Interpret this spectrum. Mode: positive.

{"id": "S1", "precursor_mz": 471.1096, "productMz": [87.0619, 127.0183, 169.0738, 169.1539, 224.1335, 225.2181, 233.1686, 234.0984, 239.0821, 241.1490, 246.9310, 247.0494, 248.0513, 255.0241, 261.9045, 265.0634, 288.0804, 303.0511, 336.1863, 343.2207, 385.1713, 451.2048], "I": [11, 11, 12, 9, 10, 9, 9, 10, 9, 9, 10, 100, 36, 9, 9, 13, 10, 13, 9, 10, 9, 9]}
Ion formula probably C26H16N4NaO4+. This scan alone may not settle the call. RT = 4.7 min

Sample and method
Species named by the depositors: Homo sapiens
Acquired on: maXis
Preparation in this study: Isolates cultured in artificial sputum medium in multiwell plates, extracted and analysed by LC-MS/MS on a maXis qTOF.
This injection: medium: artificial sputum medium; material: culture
Title: CF Strains ASM Media
Keywords: Cystic Fibrosis, isolates, pathogen
MassIVE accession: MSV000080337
